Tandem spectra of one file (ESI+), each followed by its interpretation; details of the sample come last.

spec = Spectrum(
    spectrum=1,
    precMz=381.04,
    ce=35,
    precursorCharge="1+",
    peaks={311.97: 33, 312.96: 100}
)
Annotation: Reads as inorganic or metal-containing ion. A better scan would help confirm this. Eluted at 29.3 min.

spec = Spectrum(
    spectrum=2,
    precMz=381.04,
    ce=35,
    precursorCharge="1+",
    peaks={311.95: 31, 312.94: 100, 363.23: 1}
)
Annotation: Reads as inorganic or metal-containing ion. A better scan would help confirm this. Eluted at 29.8 min.

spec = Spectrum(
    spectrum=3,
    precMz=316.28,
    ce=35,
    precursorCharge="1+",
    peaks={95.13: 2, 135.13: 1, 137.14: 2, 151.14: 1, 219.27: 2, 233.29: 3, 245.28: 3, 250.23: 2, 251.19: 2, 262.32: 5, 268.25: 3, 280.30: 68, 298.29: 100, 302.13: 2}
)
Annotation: Best ion formula, uncertain: C18H38NO3+. A better scan would help confirm this. Eluted at 30.4 min.

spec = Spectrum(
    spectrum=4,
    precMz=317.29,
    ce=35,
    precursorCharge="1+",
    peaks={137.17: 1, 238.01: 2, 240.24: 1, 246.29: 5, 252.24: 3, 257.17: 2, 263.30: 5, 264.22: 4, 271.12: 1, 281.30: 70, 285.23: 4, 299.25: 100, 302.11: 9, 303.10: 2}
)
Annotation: Best ion formula, uncertain: C18H38NO3+. The selected precursor is its M+1 isotope peak. Eluted at 30.4 min.

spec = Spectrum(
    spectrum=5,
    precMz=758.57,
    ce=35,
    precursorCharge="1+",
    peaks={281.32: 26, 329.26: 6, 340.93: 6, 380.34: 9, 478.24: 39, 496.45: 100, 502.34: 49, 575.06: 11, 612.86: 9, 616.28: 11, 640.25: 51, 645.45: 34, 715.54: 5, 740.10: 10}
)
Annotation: Best ion formula, uncertain: C42H81NO8P+. A better scan would help confirm this. Eluted at 30.6 min.

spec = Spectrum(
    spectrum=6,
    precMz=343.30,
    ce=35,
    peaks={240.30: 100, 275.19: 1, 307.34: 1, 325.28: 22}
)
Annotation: Composition C19H39N2O3+; not identified further. A better scan would help confirm this. Eluted at 30.9 min.

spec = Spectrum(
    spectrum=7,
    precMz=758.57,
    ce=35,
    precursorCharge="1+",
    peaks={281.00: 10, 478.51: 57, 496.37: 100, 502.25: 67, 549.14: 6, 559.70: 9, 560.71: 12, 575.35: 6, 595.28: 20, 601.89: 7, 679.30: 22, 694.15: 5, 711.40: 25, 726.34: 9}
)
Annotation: Best ion formula, uncertain: C42H81NO8P+. A better scan would help confirm this. Eluted at 31.2 min.

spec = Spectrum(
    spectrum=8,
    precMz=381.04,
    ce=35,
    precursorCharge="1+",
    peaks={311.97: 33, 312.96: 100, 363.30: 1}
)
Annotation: Reads as inorganic or metal-containing ion. Eluted at 31.4 min.

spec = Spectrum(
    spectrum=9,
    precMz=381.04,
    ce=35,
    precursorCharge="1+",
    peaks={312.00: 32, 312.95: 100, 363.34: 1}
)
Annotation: Reads as inorganic or metal-containing ion. A better scan would help confirm this. Eluted at 31.8 min.

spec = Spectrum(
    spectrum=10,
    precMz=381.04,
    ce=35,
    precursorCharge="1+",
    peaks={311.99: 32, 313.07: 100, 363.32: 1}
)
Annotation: Reads as inorganic or metal-containing ion. A better scan would help confirm this. Eluted at 32.1 min.

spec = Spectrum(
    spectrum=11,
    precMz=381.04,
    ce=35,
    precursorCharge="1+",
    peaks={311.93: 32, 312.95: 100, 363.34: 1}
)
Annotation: Reads as inorganic or metal-containing ion. A better scan would help confirm this. Eluted at 32.3 min.

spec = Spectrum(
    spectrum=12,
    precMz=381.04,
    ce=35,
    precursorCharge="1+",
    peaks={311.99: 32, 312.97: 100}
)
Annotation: Reads as inorganic or metal-containing ion. A better scan would help confirm this. Eluted at 32.8 min.

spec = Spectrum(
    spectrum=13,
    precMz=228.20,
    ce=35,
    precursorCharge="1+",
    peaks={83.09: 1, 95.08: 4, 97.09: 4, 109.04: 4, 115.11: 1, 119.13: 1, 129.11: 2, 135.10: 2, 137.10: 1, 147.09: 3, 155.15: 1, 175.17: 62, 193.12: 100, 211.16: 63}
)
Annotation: Best ion formula, uncertain: C13H26NO2+. A better scan would help confirm this. Eluted at 33.0 min.

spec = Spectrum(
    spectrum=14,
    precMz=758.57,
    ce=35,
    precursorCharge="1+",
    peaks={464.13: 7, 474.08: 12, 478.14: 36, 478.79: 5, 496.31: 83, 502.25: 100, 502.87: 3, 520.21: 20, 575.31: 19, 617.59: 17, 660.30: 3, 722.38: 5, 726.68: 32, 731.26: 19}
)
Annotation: Best ion formula, uncertain: C42H81NO8P+. A better scan would help confirm this. Eluted at 33.7 min.

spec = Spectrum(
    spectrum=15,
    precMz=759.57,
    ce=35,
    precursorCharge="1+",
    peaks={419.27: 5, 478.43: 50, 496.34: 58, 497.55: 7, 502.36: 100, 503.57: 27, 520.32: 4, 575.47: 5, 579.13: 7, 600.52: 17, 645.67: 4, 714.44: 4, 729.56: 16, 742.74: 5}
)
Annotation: Best ion formula, uncertain: C42H81NO8P+. The selected precursor is its M+1 isotope peak. Eluted at 33.7 min.

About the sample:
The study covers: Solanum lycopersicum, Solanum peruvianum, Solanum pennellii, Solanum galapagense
Instrument: LTQ-FT (Thermo Fisher Scientific)
Sample metadata: organism: Solanum galapagense; cultivar: LA1408; tissue: fruit
Project: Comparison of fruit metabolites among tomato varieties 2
